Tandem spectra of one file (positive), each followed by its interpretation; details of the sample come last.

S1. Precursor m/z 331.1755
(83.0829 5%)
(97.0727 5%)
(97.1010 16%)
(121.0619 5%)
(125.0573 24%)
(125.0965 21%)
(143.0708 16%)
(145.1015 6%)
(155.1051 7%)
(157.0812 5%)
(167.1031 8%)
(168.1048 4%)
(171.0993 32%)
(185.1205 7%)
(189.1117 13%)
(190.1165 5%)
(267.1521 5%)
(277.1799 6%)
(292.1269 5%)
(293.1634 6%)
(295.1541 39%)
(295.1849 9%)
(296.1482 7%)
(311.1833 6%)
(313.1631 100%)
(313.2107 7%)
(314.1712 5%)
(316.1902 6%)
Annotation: Ion formula probably C16H27O7+. Another ion of the same compound would help confirm this. Elutes at 3.5 min.
Peak formulas, by exact mass: 97.1010 C7H13+; 125.0965 C8H13O+; 143.0708 C7H11O3+ (loss of C9H16O4); 145.1015 C11H13+ (loss of C5H14O7); 189.1117 C9H17O4+ (loss of C7H10O3); 295.1541 C16H23O5+ (loss of 2 H2O); 313.1631 C16H25O6+ (loss of H2O)

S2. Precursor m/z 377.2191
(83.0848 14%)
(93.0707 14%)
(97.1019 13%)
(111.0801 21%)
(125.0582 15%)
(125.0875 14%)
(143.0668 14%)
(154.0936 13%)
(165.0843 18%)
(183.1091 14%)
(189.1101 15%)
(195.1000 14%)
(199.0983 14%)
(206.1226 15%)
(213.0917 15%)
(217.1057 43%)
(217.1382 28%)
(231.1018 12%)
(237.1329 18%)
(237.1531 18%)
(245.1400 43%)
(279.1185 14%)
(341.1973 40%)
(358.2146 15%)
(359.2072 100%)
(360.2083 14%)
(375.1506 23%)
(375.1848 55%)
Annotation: Losses from the precursor: H2O to 359.2072, 2 H2O to 341.1973. Fragments with one fitting formula: 111.0801 C7H11O+, 83.0848 C6H11+. Elutes at 3.5 min.

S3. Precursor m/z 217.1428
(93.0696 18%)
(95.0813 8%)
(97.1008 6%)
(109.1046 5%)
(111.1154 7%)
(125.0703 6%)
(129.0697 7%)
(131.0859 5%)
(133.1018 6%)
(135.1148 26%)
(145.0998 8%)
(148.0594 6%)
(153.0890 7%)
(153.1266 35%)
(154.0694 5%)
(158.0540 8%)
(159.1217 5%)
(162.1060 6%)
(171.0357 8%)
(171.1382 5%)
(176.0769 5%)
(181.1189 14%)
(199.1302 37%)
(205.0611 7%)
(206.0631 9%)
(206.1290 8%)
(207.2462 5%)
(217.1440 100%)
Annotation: Likely formula C11H20O4 ([M+H]+, ion C11H21O4+). Elutes at 3.8 min.

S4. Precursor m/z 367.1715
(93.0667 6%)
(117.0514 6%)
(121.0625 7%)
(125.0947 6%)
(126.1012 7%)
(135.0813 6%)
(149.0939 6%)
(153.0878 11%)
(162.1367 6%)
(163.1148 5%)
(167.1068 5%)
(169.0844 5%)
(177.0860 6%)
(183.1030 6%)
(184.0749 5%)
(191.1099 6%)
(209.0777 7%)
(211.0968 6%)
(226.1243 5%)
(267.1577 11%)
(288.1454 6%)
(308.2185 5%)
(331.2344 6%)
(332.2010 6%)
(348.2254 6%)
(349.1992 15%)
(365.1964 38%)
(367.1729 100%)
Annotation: Fragments with one fitting formula: 167.1068 C10H15O2+. Elutes at 3.8 min.

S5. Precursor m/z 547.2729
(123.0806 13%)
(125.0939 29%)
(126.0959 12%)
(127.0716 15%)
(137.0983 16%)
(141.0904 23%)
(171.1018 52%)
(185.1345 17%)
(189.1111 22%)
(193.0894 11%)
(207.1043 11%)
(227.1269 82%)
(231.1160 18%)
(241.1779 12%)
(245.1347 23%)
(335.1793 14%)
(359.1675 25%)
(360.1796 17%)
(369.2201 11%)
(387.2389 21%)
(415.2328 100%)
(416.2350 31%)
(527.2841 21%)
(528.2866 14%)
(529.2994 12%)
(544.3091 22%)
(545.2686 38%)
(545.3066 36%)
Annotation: Ion formula probably C24H44NaO12+. Elutes at 4.5 min.
Peak formulas, by exact mass: 123.0806 C8H11O+; 125.0939 C6H14NaO+; 141.0904 C8H13O2+; 171.1018 C9H15O3+; 189.1111 C9H17O4+; 227.1269 C12H19O4+; 231.1160 C18H15+; 241.1779 C12H26NaO3+; 245.1347 C10H22NaO5+; 359.1675 C15H28NaO8+ (loss of C9H16O4); 415.2328 C21H35O8+ (loss of C3H9NaO4)

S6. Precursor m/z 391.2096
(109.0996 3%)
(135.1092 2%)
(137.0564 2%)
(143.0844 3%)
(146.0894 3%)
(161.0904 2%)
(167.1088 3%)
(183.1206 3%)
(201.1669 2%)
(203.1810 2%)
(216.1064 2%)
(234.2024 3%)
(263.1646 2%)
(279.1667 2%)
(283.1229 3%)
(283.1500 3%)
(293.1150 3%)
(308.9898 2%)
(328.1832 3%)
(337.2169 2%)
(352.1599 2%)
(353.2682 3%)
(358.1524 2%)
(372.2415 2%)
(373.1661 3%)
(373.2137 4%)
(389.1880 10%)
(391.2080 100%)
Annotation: Ion formula probably C20H32NaO6+. Elutes at 4.5 min.

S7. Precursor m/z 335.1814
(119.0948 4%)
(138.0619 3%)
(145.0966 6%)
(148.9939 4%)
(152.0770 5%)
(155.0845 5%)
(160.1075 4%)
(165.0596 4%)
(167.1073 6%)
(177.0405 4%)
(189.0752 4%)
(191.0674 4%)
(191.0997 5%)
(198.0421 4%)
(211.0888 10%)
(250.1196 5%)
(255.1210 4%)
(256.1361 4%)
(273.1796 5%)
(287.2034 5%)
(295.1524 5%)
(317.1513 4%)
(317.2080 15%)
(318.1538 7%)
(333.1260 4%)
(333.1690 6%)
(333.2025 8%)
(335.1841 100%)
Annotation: Losses from the precursor: NH3 to 318.1538. Fragments with one fitting formula: 160.1075 C6H14N3O2+, 145.0966 C6H13N2O2+. Elutes at 4.5 min.

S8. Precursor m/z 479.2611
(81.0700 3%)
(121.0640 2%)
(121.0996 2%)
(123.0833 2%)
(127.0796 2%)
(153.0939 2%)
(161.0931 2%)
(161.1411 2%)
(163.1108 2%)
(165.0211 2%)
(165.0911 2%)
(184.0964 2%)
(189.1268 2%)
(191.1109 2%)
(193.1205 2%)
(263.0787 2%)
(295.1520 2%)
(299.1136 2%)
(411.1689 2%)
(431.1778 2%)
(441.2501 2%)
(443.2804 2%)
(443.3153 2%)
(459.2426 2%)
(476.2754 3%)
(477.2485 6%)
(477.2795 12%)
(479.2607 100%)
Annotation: Ion formula probably C24H40NaO8+. Elutes at 4.6 min.

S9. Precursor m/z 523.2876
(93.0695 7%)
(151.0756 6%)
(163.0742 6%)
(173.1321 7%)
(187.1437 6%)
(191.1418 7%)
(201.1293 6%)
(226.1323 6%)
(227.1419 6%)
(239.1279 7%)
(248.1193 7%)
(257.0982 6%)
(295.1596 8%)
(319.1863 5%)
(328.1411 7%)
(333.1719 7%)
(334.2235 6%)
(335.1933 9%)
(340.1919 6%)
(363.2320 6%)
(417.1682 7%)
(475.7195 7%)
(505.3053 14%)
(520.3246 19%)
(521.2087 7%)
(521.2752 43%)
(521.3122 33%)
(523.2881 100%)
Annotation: Fragments with one fitting formula: 173.1321 C13H17+, 151.0756 C9H11O2+, 93.0695 C7H9+. Elutes at 4.6 min.

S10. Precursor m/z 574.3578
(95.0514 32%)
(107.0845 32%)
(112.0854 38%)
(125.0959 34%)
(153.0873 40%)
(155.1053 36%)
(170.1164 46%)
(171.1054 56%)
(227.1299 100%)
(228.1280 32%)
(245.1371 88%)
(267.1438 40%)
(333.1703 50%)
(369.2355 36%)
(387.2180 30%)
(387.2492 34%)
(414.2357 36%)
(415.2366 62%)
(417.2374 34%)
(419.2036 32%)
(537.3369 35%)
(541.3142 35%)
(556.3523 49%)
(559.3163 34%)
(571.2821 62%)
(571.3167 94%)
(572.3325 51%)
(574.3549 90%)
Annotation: Ion formula probably C29H52NO10+. Another ion of the same compound would help confirm this. Elutes at 4.7 min.

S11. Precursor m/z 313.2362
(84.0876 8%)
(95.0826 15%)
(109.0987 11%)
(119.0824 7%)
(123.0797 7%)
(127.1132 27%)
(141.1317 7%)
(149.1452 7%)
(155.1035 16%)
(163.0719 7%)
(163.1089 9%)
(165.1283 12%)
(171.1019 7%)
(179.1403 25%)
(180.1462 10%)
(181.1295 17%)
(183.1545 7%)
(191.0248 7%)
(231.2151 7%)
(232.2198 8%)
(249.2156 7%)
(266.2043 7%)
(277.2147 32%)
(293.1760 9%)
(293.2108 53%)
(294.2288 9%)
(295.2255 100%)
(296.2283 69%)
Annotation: Ion formula C18H33O4+; adduct and structure open. A better scan would help confirm this. Elutes at 5.1 min.

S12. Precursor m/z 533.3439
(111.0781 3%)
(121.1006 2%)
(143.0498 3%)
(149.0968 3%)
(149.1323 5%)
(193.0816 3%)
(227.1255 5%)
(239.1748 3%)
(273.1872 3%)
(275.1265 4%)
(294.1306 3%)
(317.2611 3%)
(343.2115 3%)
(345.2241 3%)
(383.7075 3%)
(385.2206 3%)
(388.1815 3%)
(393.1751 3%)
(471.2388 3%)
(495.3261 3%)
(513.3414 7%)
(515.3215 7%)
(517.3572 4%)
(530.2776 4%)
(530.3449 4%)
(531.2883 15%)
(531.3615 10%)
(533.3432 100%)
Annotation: Fragments with one fitting formula: 149.1323 C11H17+, 121.1006 C9H13+. Elutes at 5.3 min.

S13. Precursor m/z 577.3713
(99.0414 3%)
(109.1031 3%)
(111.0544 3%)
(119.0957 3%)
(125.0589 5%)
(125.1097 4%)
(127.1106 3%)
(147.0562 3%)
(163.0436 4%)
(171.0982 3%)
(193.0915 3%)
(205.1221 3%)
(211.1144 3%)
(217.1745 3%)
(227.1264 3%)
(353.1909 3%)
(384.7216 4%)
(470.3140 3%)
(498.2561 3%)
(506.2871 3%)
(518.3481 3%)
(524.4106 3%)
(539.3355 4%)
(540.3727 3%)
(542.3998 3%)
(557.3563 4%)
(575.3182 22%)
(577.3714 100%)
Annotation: Fragments with one fitting formula: 111.0544 C5H7N2O+. Elutes at 5.3 min.

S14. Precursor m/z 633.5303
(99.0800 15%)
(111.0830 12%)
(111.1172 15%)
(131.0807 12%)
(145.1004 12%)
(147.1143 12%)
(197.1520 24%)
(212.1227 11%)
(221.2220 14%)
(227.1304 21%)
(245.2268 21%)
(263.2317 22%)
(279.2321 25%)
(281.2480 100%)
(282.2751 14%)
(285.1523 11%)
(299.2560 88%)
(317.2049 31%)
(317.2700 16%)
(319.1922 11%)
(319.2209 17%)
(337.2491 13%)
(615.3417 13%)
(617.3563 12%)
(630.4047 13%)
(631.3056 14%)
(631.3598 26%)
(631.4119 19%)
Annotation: Ion formula probably C36H73O8+. Elutes at 5.3 min.

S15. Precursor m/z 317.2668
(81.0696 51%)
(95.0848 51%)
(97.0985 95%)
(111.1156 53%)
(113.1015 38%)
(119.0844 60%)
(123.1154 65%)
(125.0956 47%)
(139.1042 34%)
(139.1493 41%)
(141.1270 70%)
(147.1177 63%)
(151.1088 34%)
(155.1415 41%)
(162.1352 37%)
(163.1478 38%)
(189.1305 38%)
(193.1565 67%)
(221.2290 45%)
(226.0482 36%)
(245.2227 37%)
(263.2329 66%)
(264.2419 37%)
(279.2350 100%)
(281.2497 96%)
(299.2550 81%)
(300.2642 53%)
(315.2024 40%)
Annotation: Ion formula probably C18H37O4+. A better scan would help confirm this. Elutes at 5.3 min.
